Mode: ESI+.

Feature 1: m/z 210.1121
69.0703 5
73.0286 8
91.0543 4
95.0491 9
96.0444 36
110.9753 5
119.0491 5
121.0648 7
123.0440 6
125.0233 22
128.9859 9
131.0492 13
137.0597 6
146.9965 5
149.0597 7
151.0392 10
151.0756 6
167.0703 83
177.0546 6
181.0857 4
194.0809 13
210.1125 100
Likely formula C11H15NO3 ([M+H]+, ion C11H16NO3+). Eluted at 1.4 min.
Assigned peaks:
- m/z 69.0703 C5H9+
- m/z 73.0286 C3H5O2+
- m/z 91.0543 C7H7+
- m/z 95.0491 C6H7O+
- m/z 96.0444 C5H6NO+
- m/z 119.0491 C8H7O+ loss of C3H9NO2
- m/z 123.0440 C7H7O2+ loss of C4H9NO
- m/z 125.0233 C6H5O3+ loss of C5H11N
- m/z 131.0492 C9H7O+ loss of C2H9NO2
- m/z 149.0597 C9H9O2+ loss of C2H7NO
- m/z 151.0392 C8H7O3+ loss of C3H9N
- m/z 151.0756 C9H11O2+ loss of C2H5NO
- m/z 167.0703 C9H11O3+ loss of C2H5N
- m/z 181.0857 C10H13O3+ loss of CH3N
- m/z 194.0809 C10H12NO3+ loss of CH4
- m/z 210.1125 C11H16NO3+ (precursor)

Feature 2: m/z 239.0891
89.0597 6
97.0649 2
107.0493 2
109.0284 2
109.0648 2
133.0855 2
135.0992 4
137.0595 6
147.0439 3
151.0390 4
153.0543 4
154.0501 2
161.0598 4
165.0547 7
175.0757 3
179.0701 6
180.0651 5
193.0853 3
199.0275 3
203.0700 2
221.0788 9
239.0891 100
Ion formula probably C10H16NaO5+. Eluted at 1.4 min.
Assigned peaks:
- m/z 89.0597 C4H9O2+
- m/z 97.0649 C6H9O+
- m/z 107.0493 C7H7O+
- m/z 109.0284 C6H5O2+
- m/z 109.0648 C7H9O+
- m/z 133.0855 C6H13O3+
- m/z 147.0439 C9H7O2+ loss of CH9NaO3
- m/z 151.0390 C8H7O3+ loss of C2H9NaO2
- m/z 153.0543 C8H9O3+ loss of C2H7NaO2
- m/z 161.0598 C10H9O2+ loss of H7NaO3
- m/z 165.0547 C9H9O3+ loss of CH7NaO2
- m/z 179.0701 C10H11O3+ loss of H5NaO2
- m/z 221.0788 C10H14NaO4+ loss of H2O
- m/z 239.0891 C10H16NaO5+ (precursor)

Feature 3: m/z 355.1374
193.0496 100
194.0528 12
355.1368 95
Ion formula probably C15H24NaO8+. Eluted at 1.6 min.
Assigned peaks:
- m/z 193.0496 C10H9O4+
- m/z 355.1368 C15H24NaO8+ (precursor)

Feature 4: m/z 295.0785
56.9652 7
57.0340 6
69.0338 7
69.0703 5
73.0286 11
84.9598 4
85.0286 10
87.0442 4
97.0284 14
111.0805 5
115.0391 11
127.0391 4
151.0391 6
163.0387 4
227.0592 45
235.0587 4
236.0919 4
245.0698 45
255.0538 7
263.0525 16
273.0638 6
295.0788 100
Likely formula C12H16O7 ([M+Na]+, ion C12H16NaO7+). Eluted at 1.8 min.

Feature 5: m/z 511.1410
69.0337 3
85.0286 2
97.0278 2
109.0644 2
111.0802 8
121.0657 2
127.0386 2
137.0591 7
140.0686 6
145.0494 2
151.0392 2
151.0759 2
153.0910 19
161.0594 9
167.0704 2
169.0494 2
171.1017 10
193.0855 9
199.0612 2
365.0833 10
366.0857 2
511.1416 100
Ion formula probably C21H28NaO13+. A better scan would help confirm this. Eluted at 1.4 min.
Assigned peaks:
- m/z 69.0337 C4H5O+
- m/z 85.0286 C4H5O2+
- m/z 97.0278 C5H5O2+
- m/z 109.0644 C7H9O+
- m/z 111.0802 C7H11O+
- m/z 127.0386 C6H7O3+
- m/z 145.0494 C6H9O4+
- m/z 151.0392 C8H7O3+
- m/z 151.0759 C9H11O2+
- m/z 153.0910 C9H13O2+
- m/z 161.0594 C10H9O2+
- m/z 167.0704 C9H11O3+
- m/z 169.0494 C8H9O4+
- m/z 171.1017 C9H15O3+
- m/z 193.0855 C11H13O3+
- m/z 199.0612 C9H11O5+
- m/z 365.0833 C15H18NaO9+
- m/z 511.1416 C21H28NaO13+ (precursor)

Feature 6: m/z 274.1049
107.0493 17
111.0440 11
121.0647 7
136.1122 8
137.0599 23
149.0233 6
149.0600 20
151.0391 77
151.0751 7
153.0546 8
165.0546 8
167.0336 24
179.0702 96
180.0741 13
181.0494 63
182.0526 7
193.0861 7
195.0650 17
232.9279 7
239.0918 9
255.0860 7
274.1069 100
By mass alone: 136.1122 C9H14N+, 107.0493 C7H7O+. Eluted at 1.6 min.

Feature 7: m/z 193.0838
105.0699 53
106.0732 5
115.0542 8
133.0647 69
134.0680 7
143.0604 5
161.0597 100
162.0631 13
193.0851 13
Not annotated. Eluted at 1.6 min.

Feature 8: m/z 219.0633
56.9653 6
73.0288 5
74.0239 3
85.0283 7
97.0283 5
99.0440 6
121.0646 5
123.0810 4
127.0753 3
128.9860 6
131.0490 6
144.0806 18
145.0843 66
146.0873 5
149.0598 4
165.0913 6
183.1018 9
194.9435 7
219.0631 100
Ion formula probably C10H12NaO4+. Another ion of the same compound would help confirm this. Eluted at 1.5 min.

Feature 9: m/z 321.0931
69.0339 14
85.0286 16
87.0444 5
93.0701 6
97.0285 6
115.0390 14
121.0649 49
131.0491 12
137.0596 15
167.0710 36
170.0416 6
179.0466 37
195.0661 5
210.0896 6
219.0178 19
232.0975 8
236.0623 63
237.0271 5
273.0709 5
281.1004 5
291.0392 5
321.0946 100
By mass alone: 167.0710 C9H11O3+, 115.0390 C5H7O3+, 93.0701 C7H9+, 87.0444 C4H7O2+, 85.0286 C4H5O2+, 69.0339 C4H5O+. Eluted at 1.5 min.

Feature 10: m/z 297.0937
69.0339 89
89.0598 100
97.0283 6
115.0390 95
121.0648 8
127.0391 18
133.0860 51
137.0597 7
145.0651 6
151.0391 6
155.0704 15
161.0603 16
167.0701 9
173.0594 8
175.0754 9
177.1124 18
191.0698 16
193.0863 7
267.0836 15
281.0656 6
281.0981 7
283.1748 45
Neutral losses: CH2O to 267.0836. By mass alone: 127.0391 C6H7O3+, 115.0390 C5H7O3+, 89.0598 C4H9O2+, 69.0339 C4H5O+. Commonly read as 89.0598 (polyethylene glycol unit), though other structures fit. Ranked ion formulas (unconfirmed): C12H18NaO7+ (90% of fragment height). Eluted at 1.5 min.

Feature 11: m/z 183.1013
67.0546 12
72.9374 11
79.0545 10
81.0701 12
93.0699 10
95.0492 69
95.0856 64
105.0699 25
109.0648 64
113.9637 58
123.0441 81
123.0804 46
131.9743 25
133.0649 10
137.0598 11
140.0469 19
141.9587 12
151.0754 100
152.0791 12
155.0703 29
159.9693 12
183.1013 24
Likely formula C10H14O3 ([M+H]+, ion C10H15O3+). A better scan would help confirm this. Eluted at 1.6 min.
Assigned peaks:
- m/z 67.0546 C5H7+
- m/z 79.0545 C6H7+
- m/z 81.0701 C6H9+
- m/z 93.0699 C7H9+ loss of C3H6O3
- m/z 95.0492 C6H7O+ loss of C4H8O2
- m/z 95.0856 C7H11+ loss of C3H4O3
- m/z 105.0699 C8H9+ loss of C2H6O3
- m/z 109.0648 C7H9O+ loss of C3H6O2
- m/z 123.0441 C7H7O2+ loss of C3H8O
- m/z 123.0804 C8H11O+ loss of C2H4O2
- m/z 133.0649 C9H9O+ loss of CH6O2
- m/z 140.0469 C7H8O3+•
- m/z 151.0754 C9H11O2+ loss of CH4O
- m/z 155.0703 C8H11O3+ loss of C2H4
- m/z 183.1013 C10H15O3+ (precursor)

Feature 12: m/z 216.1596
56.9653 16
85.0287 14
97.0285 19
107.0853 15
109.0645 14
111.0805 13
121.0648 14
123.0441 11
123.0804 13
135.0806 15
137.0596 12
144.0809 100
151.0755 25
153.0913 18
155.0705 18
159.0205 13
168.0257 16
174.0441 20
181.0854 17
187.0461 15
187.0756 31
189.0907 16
Likely formula C11H18O3 ([M+NH4]+, ion C11H22NO3+). Some main peaks are unassigned, so the spectrum may be mixed. Eluted at 1.6 min.

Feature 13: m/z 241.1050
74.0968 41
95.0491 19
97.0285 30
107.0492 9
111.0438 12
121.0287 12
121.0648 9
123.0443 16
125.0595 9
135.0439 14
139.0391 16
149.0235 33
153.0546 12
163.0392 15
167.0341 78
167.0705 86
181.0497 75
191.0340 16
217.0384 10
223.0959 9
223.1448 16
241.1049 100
By mass alone: 74.0968 C4H12N+. Eluted at 1.6 min.

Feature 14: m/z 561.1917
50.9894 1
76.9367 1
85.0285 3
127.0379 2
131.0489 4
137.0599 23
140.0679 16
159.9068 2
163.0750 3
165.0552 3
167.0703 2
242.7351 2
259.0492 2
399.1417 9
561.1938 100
Ion formula probably C26H34NaO12+. Eluted at 1.6 min.
Assigned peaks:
- m/z 85.0285 C4H5O2+
- m/z 131.0489 C9H7O+
- m/z 163.0750 C10H11O2+
- m/z 165.0552 C9H9O3+
- m/z 167.0703 C9H11O3+
- m/z 399.1417 C20H24NaO7+
- m/z 561.1938 C26H34NaO12+ (precursor)

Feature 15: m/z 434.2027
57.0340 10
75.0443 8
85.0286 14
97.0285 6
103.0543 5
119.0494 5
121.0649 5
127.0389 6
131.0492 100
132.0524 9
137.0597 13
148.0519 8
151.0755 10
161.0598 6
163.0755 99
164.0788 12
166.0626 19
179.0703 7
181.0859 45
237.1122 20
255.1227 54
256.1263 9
Tentatively COc1cc(C=CCO)ccc1OC(CO)COC1OC(CO)C(O)C(O)C1O or a related isomer (C19H28O10, [M+NH4]+). Eluted at 1.8 min.
Ranked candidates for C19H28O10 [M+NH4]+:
- COc1cc(C=CCO)ccc1OC(CO)COC1OC(CO)C(O)C(O)C1O, p=28%
- COc1cc(C=CCOC(CO)COC2OC(CO)C(O)C(O)C2O)ccc1O, p=13%
- something else, p=59%
Assigned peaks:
- m/z 57.0340 C3H5O+
- m/z 75.0443 C3H7O2+
- m/z 85.0286 C4H5O2+
- m/z 97.0285 C5H5O2+
- m/z 103.0543 C8H7+
- m/z 119.0494 C8H7O+
- m/z 127.0389 C6H7O3+
- m/z 131.0492 C9H7O+
- m/z 151.0755 C9H11O2+
- m/z 161.0598 C10H9O2+
- m/z 163.0755 C10H11O2+
- m/z 166.0626 C9H10O3+•
- m/z 179.0703 C10H11O3+
- m/z 181.0859 C10H13O3+
- m/z 237.1122 C13H17O4+
- m/z 255.1227 C13H19O5+

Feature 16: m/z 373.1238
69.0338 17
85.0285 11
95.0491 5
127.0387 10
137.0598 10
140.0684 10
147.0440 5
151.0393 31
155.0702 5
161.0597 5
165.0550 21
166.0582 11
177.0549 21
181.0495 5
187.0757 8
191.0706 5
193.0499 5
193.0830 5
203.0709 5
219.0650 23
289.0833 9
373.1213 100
By mass alone: 85.0285 C4H5O2+, 69.0338 C4H5O+. Ranked ion formulas (unconfirmed): C15H21N2O9+ (95% of fragment height). Eluted at 1.6 min.

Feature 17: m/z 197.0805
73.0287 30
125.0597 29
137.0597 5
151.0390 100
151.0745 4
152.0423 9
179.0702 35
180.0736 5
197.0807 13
[M+H]+ of C10H12O4; best candidate, uncertain: beta-Hydroxypropiovanillone, COc1cc(C(=O)CCO)ccc1O. Eluted at 1.7 min.
Ranked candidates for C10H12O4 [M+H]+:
- beta-Hydroxypropiovanillone, COc1cc(C(=O)CCO)ccc1O, p=57%
- 3-hydroxy-1-(3-hydroxy-4-methoxyphenyl)propan-1-one, COc1ccc(C(=O)CCO)cc1O, p=3%
- something else, p=40%
Assigned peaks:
- m/z 73.0287 C3H5O2+
- m/z 125.0597 C7H9O2+ loss of C3H4O2
- m/z 151.0390 C8H7O3+ loss of C2H6O
- m/z 151.0745 C9H11O2+ loss of CH2O2
- m/z 179.0702 C10H11O3+ loss of H2O
- m/z 197.0807 C10H13O4+ (precursor)

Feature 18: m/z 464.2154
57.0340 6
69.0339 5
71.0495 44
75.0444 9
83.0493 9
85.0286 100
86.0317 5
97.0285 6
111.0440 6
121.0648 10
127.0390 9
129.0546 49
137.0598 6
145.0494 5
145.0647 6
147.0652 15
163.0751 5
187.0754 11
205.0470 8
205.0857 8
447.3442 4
Tentatively CC1OC(OCC2OC(OCCc3ccc(O)cc3)C(O)C(O)C2O)C(O)C(O)C1O or a related isomer (C20H30O11, [M+NH4]+). Eluted at 1.5 min.
Ranked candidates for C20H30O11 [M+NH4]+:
- crosatoside B, CC1OC(OC2C(OCCc3ccc(O)cc3)OC(CO)C(O)C2O)C(O)C(O)C1O, p=8%
- CC1OC(OCC2OC(Oc3ccc(CCO)cc3)C(O)C(O)C2O)C(O)C(O)C1O, p=7%
- CC1OC(OCC2OC(OCCc3ccc(O)cc3)C(O)C(O)C2O)C(O)C(O)C1O, p=5%
- something else, p=80%
Assigned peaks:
- m/z 57.0340 C3H5O+
- m/z 69.0339 C4H5O+
- m/z 71.0495 C4H7O+
- m/z 75.0444 C3H7O2+
- m/z 83.0493 C5H7O+
- m/z 85.0286 C4H5O2+
- m/z 97.0285 C5H5O2+
- m/z 111.0440 C6H7O2+
- m/z 127.0390 C6H7O3+
- m/z 129.0546 C6H9O3+
- m/z 145.0494 C6H9O4+
- m/z 145.0647 C10H9O+
- m/z 147.0652 C6H11O4+
- m/z 163.0751 C10H11O2+
- m/z 187.0754 C12H11O2+
- m/z 205.0857 C12H13O3+

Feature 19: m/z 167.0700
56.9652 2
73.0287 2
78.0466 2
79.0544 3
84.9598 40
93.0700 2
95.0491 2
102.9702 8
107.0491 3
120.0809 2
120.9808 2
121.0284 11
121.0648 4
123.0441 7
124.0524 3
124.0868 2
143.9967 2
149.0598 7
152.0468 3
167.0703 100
Likely formula C9H10O3 ([M+H]+, ion C9H11O3+). Eluted at 1.4 min.

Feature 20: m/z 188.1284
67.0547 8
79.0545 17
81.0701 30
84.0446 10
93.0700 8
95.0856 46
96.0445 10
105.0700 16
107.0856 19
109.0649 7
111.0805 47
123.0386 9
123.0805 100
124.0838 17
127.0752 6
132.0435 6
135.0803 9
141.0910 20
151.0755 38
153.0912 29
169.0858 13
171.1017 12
Likely formula C9H14O3 ([M+NH4]+, ion C9H18NO3+). Eluted at 1.8 min.
Assigned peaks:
- m/z 67.0547 C5H7+
- m/z 79.0545 C6H7+
- m/z 81.0701 C6H9+
- m/z 93.0700 C7H9+ loss of C2H9NO3
- m/z 95.0856 C7H11+ loss of C2H7NO3
- m/z 105.0700 C8H9+ loss of CH9NO3
- m/z 107.0856 C8H11+ loss of CH7NO3
- m/z 109.0649 C7H9O+ loss of C2H9NO2
- m/z 111.0805 C7H11O+ loss of C2H7NO2
- m/z 123.0805 C8H11O+ loss of CH7NO2
- m/z 127.0752 C7H11O2+ loss of C2H7NO
- m/z 135.0803 C9H11O+ loss of 2 H2O + NH3
- m/z 141.0910 C8H13O2+ loss of CH5NO
- m/z 153.0912 C9H13O2+ loss of H2O + NH3
- m/z 171.1017 C9H15O3+ loss of NH3

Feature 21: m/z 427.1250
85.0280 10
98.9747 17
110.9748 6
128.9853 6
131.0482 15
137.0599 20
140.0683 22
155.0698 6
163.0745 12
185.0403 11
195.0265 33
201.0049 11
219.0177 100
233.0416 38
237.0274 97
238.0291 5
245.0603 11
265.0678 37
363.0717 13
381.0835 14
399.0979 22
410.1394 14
Neutral losses: C2H6O to 381.0835. By mass alone: 85.0280 C4H5O2+. Eluted at 1.4 min.

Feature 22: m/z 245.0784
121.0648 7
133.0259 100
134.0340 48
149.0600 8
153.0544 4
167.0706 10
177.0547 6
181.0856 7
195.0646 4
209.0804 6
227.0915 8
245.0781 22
Ion formula probably C12H14NaO4+. Eluted at 1.4 min.
Assigned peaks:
- m/z 133.0259 C6H6NaO2+
- m/z 149.0600 C9H9O2+ loss of C3H5NaO2
- m/z 153.0544 C8H9O3+ loss of C4H5NaO
- m/z 167.0706 C9H11O3+ loss of C3H3NaO
- m/z 177.0547 C10H9O3+ loss of C2H5NaO
- m/z 181.0856 C10H13O3+ loss of C2HNaO
- m/z 195.0646 C10H11O4+ loss of C2H3Na
- m/z 209.0804 C11H13O4+ loss of CHNa
- m/z 245.0781 C12H14NaO4+ (precursor)

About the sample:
Source: Mus musculus
Mass spectrometer: Q Exactive
Preparation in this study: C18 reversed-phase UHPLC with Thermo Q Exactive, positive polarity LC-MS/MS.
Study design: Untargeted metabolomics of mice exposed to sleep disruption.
Strain: C57BL/6N
Treatment: sleep disruption (group not specified)
Method: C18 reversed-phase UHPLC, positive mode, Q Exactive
Study: ONR MouseStudy
Tags: Sleep disruption
